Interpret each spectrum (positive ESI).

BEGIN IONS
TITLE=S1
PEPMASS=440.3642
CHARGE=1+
71.085 10 C5H11+
85.102 6
89.060 91 C4H9O2+
99.115 7
133.086 60 C6H13O3+
177.112 16 C8H17O4+
195.121 15
239.144 7
265.163 7
283.175 100 C12H27O7+
284.179 17
423.330 64 C22H47O7+ (NH3 lost)
424.298 7
424.333 6
END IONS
Tentatively CCCCCCCCCCOCCOCCOCCOCCOCCOCCO or a related isomer (C22H46O7, [M+NH4]+). Likely class: Organooxygen compounds. Confidence 0.51. Retention 3.2 min.
Structure candidates for C22H46O7 [M+NH4]+, most likely first: CCCCCCCCCCOCCOCCOCCOCCOCCOCCO, p=0.42; CCCCCCCCC(C)OCCOCCOCCOCCOCCOCCO (in silico), p=0.05; CCCCCC(CCC)COCCOCCOCCOCCOCCOCCO, p=0.05; something else, p=0.48

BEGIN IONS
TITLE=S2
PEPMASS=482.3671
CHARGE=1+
62.060 1
71.074 1
89.060 2
104.107 60 C5H14NO+
105.111 2
184.073 3 C5H15NO4P+
283.174 6
284.203 1
340.286 1
341.301 2
482.360 100 C24H53NO6P+ precursor
END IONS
Tentatively the lipid LPC O-16:0 (C24H52NO6P, [M+H]+). Confidence 0.66. Retention 3.8 min.

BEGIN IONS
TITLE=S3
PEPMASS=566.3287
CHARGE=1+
71.073 3
86.097 4 C5H12N+
101.061 10
104.106 56 C5H14NO+
111.043 7 C6H7O2+
116.053 2
123.117 7 C9H15+
335.247 2
397.285 4
406.278 6
507.247 19 C25H41NaO7P+ (C3H9N lost)
508.257 3
549.327 1
566.321 100 C28H50NNaO7P+ precursor
END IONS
Tentatively the lipid LPC 20:4 (C28H50NO7P, [M+Na]+). Confidence 0.52. Retention 3.4 min.

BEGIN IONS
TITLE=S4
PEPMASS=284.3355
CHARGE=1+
60.081 33 C3H10N+
71.086 5 C5H11+
129.070 1
131.085 1
146.107 2
165.067 1
284.331 100 C19H42N+ precursor
END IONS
Likely cetrimonium, CCCCCCCCCCCCCCCC[N+](C)(C)C or a close isomer (C19H42N, [M]+). Likely class: Organonitrogen compounds. Confidence 0.78. Retention 3.4 min.
Structure candidates for C19H42N [M]+, most likely first: cetrimonium, CCCCCCCCCCCCCCCC[N+](C)(C)C, p=0.78; trimethyl(4,8,12-trimethyltridecyl)azanium, CC(C)CCCC(C)CCCC(C)CCC[N+](C)(C)C, p=0.05; something else, p=0.17

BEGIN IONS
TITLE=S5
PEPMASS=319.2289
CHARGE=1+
119.084 4
143.088 3
149.133 7 C11H17+
175.112 14 C12H15O+
301.143 6
302.200 5
319.225 100 C20H31O3+ precursor
END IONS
Best ion formula, uncertain: C20H31O3+. Confidence 0.81. Retention 3.2 min.
Structure candidates for C20H30O3 [M+H]+, most likely first: C=CC1(C)C=C2C(=O)CC3C(C)(C)CC(O)C(O)C3(C)C2CC1, p=0.11; something else, p=0.89

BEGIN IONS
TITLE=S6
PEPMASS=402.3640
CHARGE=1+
71.048 1
118.088 1
165.091 2
195.100 2
197.074 1
283.263 97 C18H35O2+
283.975 1
284.266 8
299.306 2
320.152 1
402.359 100 C23H48NO4+ precursor
END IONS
Tentatively 2-hexadecanoyloxyethyl-bis(2-hydroxyethyl)-methylazanium, CCCCCCCCCCCCCCCC(=O)OCC[N+](C)(CCO)CCO or a related isomer (C23H48NO4, [M]+). Confidence 0.70. Retention 3.6 min.
Structure candidates, most likely first: 2-hexadecanoyloxyethyl-bis(2-hydroxyethyl)-methylazanium, CCCCCCCCCCCCCCCC(=O)OCC[N+](C)(CCO)CCO as [M]+, p=0.70; 2-[2-[2-(methylamino)ethoxy]ethoxy]ethyl hexadecanoate, CCCCCCCCCCCCCCCC(=O)OCCOCCOCCNC as [M+H]+, p=0.03; something else, p=0.27

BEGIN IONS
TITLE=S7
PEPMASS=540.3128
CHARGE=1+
86.095 4
104.107 46 C5H14NO+
105.070 2 C8H9+
105.111 2
200.236 2 C13H30N+
241.216 4 C15H29O2+
315.177 2
327.202 2
371.159 1
464.361 2
481.232 31 C23H39NaO7P+ (C3H9N lost)
482.238 2
523.296 1
540.307 100 C26H48NNaO7P+ precursor
END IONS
C26H48NNaO7P+; most likely C26H48NO7P as [M+Na]+. No structure assigned. Likely class: Glycerophospholipids. Confidence 0.97. Retention 3.2 min.

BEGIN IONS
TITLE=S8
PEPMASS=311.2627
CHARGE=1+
71.086 66 C5H11+
81.071 47 C6H9+
95.086 25 C7H11+
99.081 31 C6H11O+
105.070 15 C8H9+
109.100 23 C8H13+
147.118 51 C11H15+
163.111 12 C11H15O+
163.147 15
165.127 32 C11H17O+
181.159 12 C12H21O+
243.210 41 C18H27+ (CH8O3 lost)
261.221 39 C18H29O+ (CH6O2 lost)
279.233 100 C18H31O2+ (CH4O lost)
END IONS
Tentatively the lipid FA 18:2;O methyl ester (C19H34O3, [M+H]+). Confidence 0.50. Retention 3.6 min.

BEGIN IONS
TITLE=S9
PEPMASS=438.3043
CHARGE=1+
133.086 24
142.025 7
155.008 9
189.024 4
207.135 6
223.151 8
239.147 18
266.284 42 C18H36N+
267.286 14
284.297 30
364.261 11 C18H39NO4P+ (C3H6O2 lost)
395.259 24
420.287 100 C21H43NO5P+ (H2O lost)
421.289 3
END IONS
Probably LPE O-16:1, C21H44NO6P, as [M+H]+. Confidence 0.88. Retention 3.9 min.

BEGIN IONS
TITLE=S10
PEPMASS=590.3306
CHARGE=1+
86.097 19 C5H12N+
87.100 2
104.107 5 C5H14NO+
107.085 1
131.085 1
146.982 52 C2H5NaO4P+
385.274 12 C25H37O3+
407.256 38
408.259 3
531.249 100 C27H41NaO7P+ (C3H9N lost)
532.252 9
590.322 24 C30H50NNaO7P+ precursor
END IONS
Tentatively the lipid LPC 22:6 (C30H50NO7P, [M+Na]+). Confidence 0.62. Retention 3.3 min.

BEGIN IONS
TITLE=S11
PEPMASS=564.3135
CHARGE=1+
69.070 8 C5H9+
86.096 45 C5H12N+
107.083 6
109.100 14
146.982 89 C2H5NaO4P+
153.088 5 C7H14NaO2+
161.134 10
291.227 5
359.256 11
360.264 5
381.241 60
505.232 100 C25H39NaO7P+ (C3H9N lost)
506.236 19
564.306 31 C28H48NNaO7P+ precursor
END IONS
Probably LPC 20:5, C28H48NO7P, as [M+Na]+. Confidence 0.77. Retention 3.1 min.

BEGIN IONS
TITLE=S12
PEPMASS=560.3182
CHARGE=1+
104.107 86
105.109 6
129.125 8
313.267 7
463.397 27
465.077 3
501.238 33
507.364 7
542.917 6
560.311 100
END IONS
Mass differences fit C3H9N to 501.238. Low-mass fragments fit 104.107 C5H14NO+. Possible markers: 104.107 (choline). Retention 3.7 min.

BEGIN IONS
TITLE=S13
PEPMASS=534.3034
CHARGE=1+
71.072 3
86.097 25 C5H12N+
104.107 100 C5H14NO+
107.086 4 C8H11+
121.099 3
165.161 2
184.072 4
206.137 3
475.220 23 C21H41KO7P+ (C3H9N lost)
475.277 8
476.225 3
476.278 2
492.308 4
534.298 12 C24H50KNO7P+ precursor
END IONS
Probably LPC 16:0, C24H50NO7P, as [M+K]+. Confidence 0.81. Retention 3.7 min.

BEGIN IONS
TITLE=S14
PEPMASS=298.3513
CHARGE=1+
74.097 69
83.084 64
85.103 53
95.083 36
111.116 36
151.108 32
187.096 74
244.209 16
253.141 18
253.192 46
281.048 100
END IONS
Low-mass fragments fit 74.097 C4H12N+. Retention 3.4 min.

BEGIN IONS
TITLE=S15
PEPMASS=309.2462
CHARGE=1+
67.053 22 C5H7+
69.069 47 C5H9+
79.054 47 C6H7+
93.070 32 C7H9+
95.050 25 C6H7O+
95.086 34 C7H11+
121.102 32 C9H13+
135.114 36
147.079 31 C10H11O+
151.112 73 C10H15O+
163.145 22
179.143 30 C12H19O+
241.193 22
277.217 100 C18H29O2+ (CH4O lost)
END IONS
Tentatively the lipid FA 18:3;O methyl ester (C19H32O3, [M+H]+). This scan alone may not settle the call. Confidence 0.56. Retention 3.5 min.

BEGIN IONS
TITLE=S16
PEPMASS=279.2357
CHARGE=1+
65.037 32
71.086 100 C5H11+
83.086 33 C6H11+
95.086 95 C7H11+
99.080 65 C6H11O+
147.115 72
159.116 47
163.146 41
165.126 35
173.132 40
177.127 39 C12H17O+
237.147 37
261.222 36 C18H29O+ (H2O lost)
279.232 41 C18H31O2+ precursor
END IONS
Best ion formula, uncertain: C18H31O2+. Confidence 0.87. Retention 3.2 min.

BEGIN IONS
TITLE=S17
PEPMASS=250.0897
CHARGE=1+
77.038 5 C6H5+
104.052 3
105.034 20 C7H5O+
147.043 5
157.024 4
176.065 2
177.071 3
182.099 3
204.081 17 C15H10N+ (CH2O2 lost)
205.085 4
206.098 2
223.976 3
232.076 100 C16H10NO+ (H2O lost)
233.079 5
END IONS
Tentatively 2-Cyano-3,3-diphenylacrylic acid, N#CC(C(=O)O)=C(c1ccccc1)c1ccccc1 (C16H11NO2, [M+H]+). Confidence 0.67. Retention 3.6 min.
Structure candidates for C16H11NO2 [M+H]+, most likely first: 2-Cyano-3,3-diphenylacrylic acid, N#CC(C(=O)O)=C(c1ccccc1)c1ccccc1, p=0.67; something else, p=0.33

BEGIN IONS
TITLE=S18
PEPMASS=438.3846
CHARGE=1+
89.060 100
98.067 8
133.085 42
195.124 5
210.119 4
239.150 30 C10H23O6+
END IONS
C23H52NO6+; most likely C23H48O6 as [M+NH4]+. No structure assigned. Likely class: Organooxygen compounds. Confidence 0.88. Retention 3.7 min.
Structure candidates for C23H48O6 [M+NH4]+, most likely first: 2-[2-[2-[2-(2-tridecoxyethoxy)ethoxy]ethoxy]ethoxy]ethanol, CCCCCCCCCCCCCOCCOCCOCCOCCOCCO, p=0.13; CCCCCCCCCCCC(C)OCCOCCOCCOCCOCCO (in silico), p=0.08; CCCCCCCC(CCCCC)OCCOCCOCCOCCOCCO, p=0.03; something else, p=0.76

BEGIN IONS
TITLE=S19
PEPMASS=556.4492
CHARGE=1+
71.086 14 C5H11+
89.061 44
133.085 26
177.112 20 C8H17O4+
257.245 11
297.081 5
331.224 10
371.227 52 C16H35O9+
372.231 7
397.170 6
421.291 6
451.368 6 C27H49NO4+•
539.416 54 C28H59O9+ (NH3 lost)
556.443 100 C28H62NO9+ precursor
END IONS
Tentatively Octaethylene glycol monododecyl ether, CCCCCCCCCCCCOCCOCCOCCOCCOCCOCCOCCOCCO or a related isomer (C28H58O9, [M+NH4]+). Likely class: Organooxygen compounds. This scan alone may not settle the call. Confidence 0.67. Retention 3.5 min.
Structure candidates for C28H58O9 [M+NH4]+, most likely first: Octaethylene glycol monododecyl ether, CCCCCCCCCCCCOCCOCCOCCOCCOCCOCCOCCOCCO, p=0.67; something else, p=0.33

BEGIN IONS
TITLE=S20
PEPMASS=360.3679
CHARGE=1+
91.055 9 C7H7+
116.051 3
117.060 1
129.018 4
140.998 2
147.046 2
185.081 3
268.300 10 C18H38N+ (C7H8 lost)
307.204 1
327.200 1
330.099 1
342.245 2
343.220 1
360.363 100 C25H46N+ precursor
END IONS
Tentatively Cetalkonium, CCCCCCCCCCCCCCCC[N+](C)(C)Cc1ccccc1 or a related isomer (C25H46N, [M]+). Likely class: Benzene and substituted derivatives. This scan alone may not settle the call. Confidence 0.56. Retention 3.1 min.
Structure candidates for C25H46N [M]+, most likely first: Cetalkonium, CCCCCCCCCCCCCCCC[N+](C)(C)Cc1ccccc1, p=0.56; benzyl(trihexyl)azanium, CCCCCC[N+](CCCCCC)(CCCCCC)Cc1ccccc1, p=0.03; benzyl-ethyl-methyl-pentadecylazanium, CCCCCCCCCCCCCCC[N+](C)(CC)Cc1ccccc1, p=0.03; something else, p=0.38

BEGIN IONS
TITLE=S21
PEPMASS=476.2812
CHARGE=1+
71.085 2
109.099 2
120.967 6
164.011 2
195.002 3
313.274 21 C19H37O3+
353.268 3
415.221 14 C19H37NaO6P+ (C2H7NO lost)
416.221 3
433.232 100 C19H39NaO7P+ (C2H5N lost)
434.237 11
476.275 3 C21H44NNaO7P+ precursor
END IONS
Tentatively the lipid LPE 16:0 (C21H44NO7P, [M+Na]+). Confidence 0.61. Retention 3.7 min.

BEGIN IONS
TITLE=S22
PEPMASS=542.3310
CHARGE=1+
81.070 2
86.097 10 C5H12N+
104.107 100 C5H14NO+
146.982 9 C2H5NaO4P+
337.276 3
338.279 1
359.258 2
439.224 1
483.248 99 C23H41NaO7P+ (C3H9N lost)
484.251 10
END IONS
Best ion formula, uncertain: C26H50NNaO7P+. Likely class: Glycerophospholipids. Confidence 0.64. Retention 3.4 min.

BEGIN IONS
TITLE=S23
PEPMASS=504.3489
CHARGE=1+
86.097 7 C5H12N+
104.106 46 C5H14NO+
146.980 2
215.132 1
280.123 1
281.170 2
314.340 3 C20H44NO+
363.286 2
407.338 1
423.188 1
431.186 1
445.269 56 C21H43NaO6P+ (C3H9N lost)
446.271 11
504.342 100 C24H52NNaO6P+ precursor
END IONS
Tentatively the lipid LPC O-16:0 (C24H52NO6P, [M+Na]+). Confidence 0.64. Retention 3.9 min.

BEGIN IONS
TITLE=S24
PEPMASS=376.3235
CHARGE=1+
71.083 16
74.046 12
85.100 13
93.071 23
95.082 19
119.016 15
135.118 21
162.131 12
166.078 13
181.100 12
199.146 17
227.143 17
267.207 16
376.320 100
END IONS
Best ion formula, uncertain: C24H42NO2+. Retention 3.5 min.

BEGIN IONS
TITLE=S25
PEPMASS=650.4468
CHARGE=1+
80.972 3
99.044 1
184.072 35 C5H15NO4P+
185.075 1
323.192 5
377.217 1
474.322 1
603.721 1
650.439 100 C33H65NO9P+ precursor
END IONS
Tentatively the lipid PC 25:1;O (C33H64NO9P, [M+H]+). Confidence 0.51. Retention 3.9 min.

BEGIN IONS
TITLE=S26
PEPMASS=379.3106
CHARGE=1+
89.059 61 C4H9O2+
90.062 10
133.085 100 C6H13O3+
169.024 13
195.121 18
239.149 48 C10H23O6+
305.242 17
363.146 15
END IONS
C20H43O6+; most likely C20H42O6 as [M+H]+. No structure assigned. Likely class: Organooxygen compounds. Confidence 0.94. Retention 3.2 min.
Structure candidates for C20H42O6 [M+H]+, most likely first: 2-[2-[2-[2-(2-decoxyethoxy)ethoxy]ethoxy]ethoxy]ethanol, CCCCCCCCCCOCCOCCOCCOCCOCCO, p=0.30; CCCCCCCCC(C)OCCOCCOCCOCCOCCO, p=0.17; CCCCCCC(C)CCOCCOCCOCCOCCOCCO, p=0.04; something else, p=0.49

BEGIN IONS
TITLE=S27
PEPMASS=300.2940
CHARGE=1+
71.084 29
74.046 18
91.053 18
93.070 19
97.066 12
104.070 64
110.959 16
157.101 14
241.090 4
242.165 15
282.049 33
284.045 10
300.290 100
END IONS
Best ion formula, uncertain: C18H38NO2+. This scan alone may not settle the call. Retention 3.2 min.

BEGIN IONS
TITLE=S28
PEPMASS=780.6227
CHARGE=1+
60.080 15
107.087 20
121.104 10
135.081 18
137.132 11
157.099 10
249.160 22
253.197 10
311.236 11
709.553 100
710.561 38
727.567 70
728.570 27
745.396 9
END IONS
Low-mass fragments fit 137.132 C10H17+, 135.081 C9H11O+, 60.080 C3H10N+. Retention 3.9 min.

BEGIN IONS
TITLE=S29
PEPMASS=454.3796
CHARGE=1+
71.086 16 C5H11+
85.028 8 C4H5O2+
89.059 64 C4H9O2+
95.047 10
104.105 20
115.078 7
133.085 47 C6H13O3+
155.179 15 C11H23+
177.114 12 C11H15NO+•
243.234 7
283.177 27
351.282 9
405.276 10
437.349 100 C23H49O7+ (NH3 lost)
END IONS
Tentatively CCCCCCCCCCCOCCOCCOCCOCCOCCOCCO or a related isomer (C23H48O7, [M+NH4]+). Likely class: Organooxygen compounds. Confidence 0.59. Retention 3.4 min.
Structure candidates for C23H48O7 [M+NH4]+, most likely first: CCCCCCCCCCCOCCOCCOCCOCCOCCOCCO, p=0.59; something else, p=0.41

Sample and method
Mass spectrometer: 6560 Q-TOF LC/MS
Study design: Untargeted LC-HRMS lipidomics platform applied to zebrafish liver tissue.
Preparation in this study: Lipid extraction of zebrafish liver; LC-MS/MS on an Agilent 6560 ion mobility Q-TOF, MS2 acquisition of pooled QC samples.
Run type: pooled QC
Study: Lipidomics of zebrafish liver tissues
Accession: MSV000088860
